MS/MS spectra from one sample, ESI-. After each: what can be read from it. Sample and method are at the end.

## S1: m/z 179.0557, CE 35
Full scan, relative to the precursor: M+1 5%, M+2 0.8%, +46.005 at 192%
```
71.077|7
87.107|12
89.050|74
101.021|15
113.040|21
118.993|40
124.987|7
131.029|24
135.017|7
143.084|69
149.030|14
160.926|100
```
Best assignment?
Best ion formula, uncertain: C6H11O6-. A better scan would help confirm this. Some main peaks are unassigned, so the spectrum may be mixed. Retention time: 913 s.

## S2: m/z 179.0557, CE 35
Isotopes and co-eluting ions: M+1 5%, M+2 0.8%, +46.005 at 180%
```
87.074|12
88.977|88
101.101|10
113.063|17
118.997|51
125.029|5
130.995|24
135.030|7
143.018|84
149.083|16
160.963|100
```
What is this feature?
Best ion formula, uncertain: C6H11O6-. A better scan would help confirm this. Some main peaks are unassigned, so the spectrum may be mixed. Retention time: 917 s.

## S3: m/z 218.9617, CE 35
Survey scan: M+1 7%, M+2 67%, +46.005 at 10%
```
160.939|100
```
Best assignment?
Best ion formula, uncertain: C8H5Cl2O3-. Some main peaks are unassigned, so the spectrum may be mixed. Retention time: 917 s.

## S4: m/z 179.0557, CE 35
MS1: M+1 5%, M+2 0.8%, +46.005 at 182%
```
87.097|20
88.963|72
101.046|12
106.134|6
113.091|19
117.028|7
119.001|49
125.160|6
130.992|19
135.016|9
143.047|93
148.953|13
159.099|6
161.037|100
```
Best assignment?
Best ion formula, uncertain: C6H11O6-. A better scan would help confirm this. Some main peaks are unassigned, so the spectrum may be mixed. Retention time: 918 s.

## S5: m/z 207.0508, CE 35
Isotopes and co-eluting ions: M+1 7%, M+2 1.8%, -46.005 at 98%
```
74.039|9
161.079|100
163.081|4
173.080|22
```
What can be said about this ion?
Best ion formula, uncertain: C11H11O2S-. May be an in-source fragment. Some main peaks are unassigned, so the spectrum may be mixed. Retention time: 951 s.

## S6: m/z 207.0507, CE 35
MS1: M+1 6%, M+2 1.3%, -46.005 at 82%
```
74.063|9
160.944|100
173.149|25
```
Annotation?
Best ion formula, uncertain: C11H11O2S-. May be an in-source fragment. Some main peaks are unassigned, so the spectrum may be mixed. Retention time: 952 s.

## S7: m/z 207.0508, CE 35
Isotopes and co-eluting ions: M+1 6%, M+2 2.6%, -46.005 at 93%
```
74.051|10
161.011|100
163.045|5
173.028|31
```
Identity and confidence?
Best ion formula, uncertain: C7H11O7-. This ion alone may not settle the call. Confidence 0.77. Retention time: 956 s.
Fragment ions: m/z 161.011 C5H5O6-

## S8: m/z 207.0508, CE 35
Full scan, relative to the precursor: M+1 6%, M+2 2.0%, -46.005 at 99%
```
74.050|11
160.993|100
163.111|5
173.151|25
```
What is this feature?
Best ion formula, uncertain: C7H11O7-. This ion alone may not settle the call. Some main peaks are unassigned, so the spectrum may be mixed. Retention time: 963 s.

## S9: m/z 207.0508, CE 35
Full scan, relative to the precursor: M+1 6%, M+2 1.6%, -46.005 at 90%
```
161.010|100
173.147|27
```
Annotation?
Best ion formula, uncertain: C7H11O7-. Confidence 0.66. Retention time: 965 s.
Fragment ions: m/z 161.010 C5H5O6-

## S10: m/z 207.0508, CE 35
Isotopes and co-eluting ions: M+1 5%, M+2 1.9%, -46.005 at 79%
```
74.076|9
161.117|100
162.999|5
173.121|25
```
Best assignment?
Best ion formula, uncertain: C7H11O7-. This ion alone may not settle the call. Some main peaks are unassigned, so the spectrum may be mixed. Retention time: 966 s.

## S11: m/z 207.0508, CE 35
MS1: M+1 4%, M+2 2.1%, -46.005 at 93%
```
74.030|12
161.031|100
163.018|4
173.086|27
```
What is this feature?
Best ion formula, uncertain: C7H11O7-. This ion alone may not settle the call. Some main peaks are unassigned, so the spectrum may be mixed. Retention time: 968 s.

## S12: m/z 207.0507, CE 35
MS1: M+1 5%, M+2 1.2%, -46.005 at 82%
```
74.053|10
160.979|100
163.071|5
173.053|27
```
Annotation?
Best ion formula, uncertain: C7H11O7-. This ion alone may not settle the call. Some main peaks are unassigned, so the spectrum may be mixed. Retention time: 972 s.

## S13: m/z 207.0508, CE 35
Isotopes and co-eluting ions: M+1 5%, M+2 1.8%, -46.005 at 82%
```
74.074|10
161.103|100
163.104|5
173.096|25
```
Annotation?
Best ion formula, uncertain: C7H11O7-. This ion alone may not settle the call. Some main peaks are unassigned, so the spectrum may be mixed. Retention time: 974 s.

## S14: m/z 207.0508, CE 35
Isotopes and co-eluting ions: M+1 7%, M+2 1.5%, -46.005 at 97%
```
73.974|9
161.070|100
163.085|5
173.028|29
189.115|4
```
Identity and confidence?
Best ion formula, uncertain: C7H11O7-. This ion alone may not settle the call. Some main peaks are unassigned, so the spectrum may be mixed. Retention time: 975 s.

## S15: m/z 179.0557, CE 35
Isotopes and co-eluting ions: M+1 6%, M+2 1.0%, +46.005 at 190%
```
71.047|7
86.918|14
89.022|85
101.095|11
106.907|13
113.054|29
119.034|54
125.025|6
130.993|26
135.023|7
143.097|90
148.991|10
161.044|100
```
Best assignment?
Best ion formula, uncertain: C6H11O6-. Some main peaks are unassigned, so the spectrum may be mixed. Retention time: 982 s.

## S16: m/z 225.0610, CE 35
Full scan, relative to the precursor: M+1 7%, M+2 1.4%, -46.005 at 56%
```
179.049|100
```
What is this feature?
Best ion formula, uncertain: C7H13O8-. A better scan would help confirm this. Some main peaks are unassigned, so the spectrum may be mixed. Retention time: 1002 s.

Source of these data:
Listed for the study as a whole: Jatropha curcas, blank sample
Acquired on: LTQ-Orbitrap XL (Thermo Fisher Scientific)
Run details: tissue: fruit; organism: Jatropha curcas; isolate: KDRI2022_SE15_JC0003; dev stage: stage 3
Title: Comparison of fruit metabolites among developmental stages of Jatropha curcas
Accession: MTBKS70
